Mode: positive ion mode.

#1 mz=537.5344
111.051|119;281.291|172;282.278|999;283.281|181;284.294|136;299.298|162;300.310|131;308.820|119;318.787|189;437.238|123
Tentative composition C34H69N2O2+. Some main peaks are unassigned, so the spectrum may be mixed. RT = 10.7 min

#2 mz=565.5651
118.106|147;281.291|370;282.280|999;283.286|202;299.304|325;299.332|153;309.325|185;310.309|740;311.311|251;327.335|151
Tentative composition C36H73N2O2+. RT = 10.7 min

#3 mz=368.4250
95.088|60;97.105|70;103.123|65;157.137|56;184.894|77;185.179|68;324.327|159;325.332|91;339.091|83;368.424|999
Tentative composition C25H54N+. This scan alone may not settle the call. RT = 10.8 min

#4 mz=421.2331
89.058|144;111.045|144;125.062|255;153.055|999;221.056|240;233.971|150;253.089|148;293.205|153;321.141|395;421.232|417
Tentative composition C22H33N2O6+. RT = 10.8 min

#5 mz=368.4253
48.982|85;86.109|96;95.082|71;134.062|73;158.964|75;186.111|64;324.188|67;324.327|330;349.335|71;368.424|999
Tentative composition C25H54N+. This scan alone may not settle the call. RT = 11.3 min

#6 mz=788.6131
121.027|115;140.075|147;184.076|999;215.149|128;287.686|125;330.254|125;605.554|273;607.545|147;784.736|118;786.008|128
Likely the lipid PC 36:1 (C44H86NO8P, [M+H]+). (p = 0.74). RT = 11.4 min.
Peak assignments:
  184.076: C12H10NO+

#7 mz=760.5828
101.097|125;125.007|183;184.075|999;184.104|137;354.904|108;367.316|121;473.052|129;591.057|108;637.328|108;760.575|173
Likely formula C42H82NO8P ([M+H]+, ion C42H83NO8P+). RT = 11.5 min

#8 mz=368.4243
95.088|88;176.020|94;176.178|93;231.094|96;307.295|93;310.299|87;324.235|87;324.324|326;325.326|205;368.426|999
Tentative composition C25H54N+. This scan alone may not settle the call. RT = 11.8 min

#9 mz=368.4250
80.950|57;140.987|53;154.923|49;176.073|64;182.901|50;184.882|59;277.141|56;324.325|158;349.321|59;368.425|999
Tentative composition C25H54N+. This scan alone may not settle the call. RT = 12.3 min

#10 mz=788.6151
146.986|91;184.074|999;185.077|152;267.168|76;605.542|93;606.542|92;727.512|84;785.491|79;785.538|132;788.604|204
Likely formula C44H86NO8P ([M+H]+, ion C44H87NO8P+). Likely class: Glycerophospholipids. (p = 0.81). RT = 12.8 min.
Peak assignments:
  606.542: C38H72NO4+
  184.074: C5H15NO4P+

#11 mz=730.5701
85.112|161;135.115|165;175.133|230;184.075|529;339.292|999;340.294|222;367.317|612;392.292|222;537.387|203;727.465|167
Tentative composition C41H81NO7P+. Likely class: Glycerophospholipids. (p = 0.74). RT = 13.1 min.
Peak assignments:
  392.292: C20H43NO4P+
  339.292: C24H37N+•
  184.075: C12H10NO+
  175.133: C9H19O3+

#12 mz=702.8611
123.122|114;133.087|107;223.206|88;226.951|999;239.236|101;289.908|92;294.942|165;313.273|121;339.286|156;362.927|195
Probably not a sample metabolite as such: salt cluster ion, C7H14O21P2Na9+. This scan alone may not settle the call. (p = 0.77). RT = 13.2 min

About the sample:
Organism or sample type: Mus musculus
Instrument: maXis
Study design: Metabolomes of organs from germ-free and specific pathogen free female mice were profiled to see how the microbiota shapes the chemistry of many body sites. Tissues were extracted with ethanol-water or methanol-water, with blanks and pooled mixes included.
Extract: ethanol-water (9:1)
Genotype: specific pathogen free
Health: healthy
Method: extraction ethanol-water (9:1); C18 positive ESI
Sex: female
Title: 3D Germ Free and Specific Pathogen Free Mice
Keywords: mouse
MassIVE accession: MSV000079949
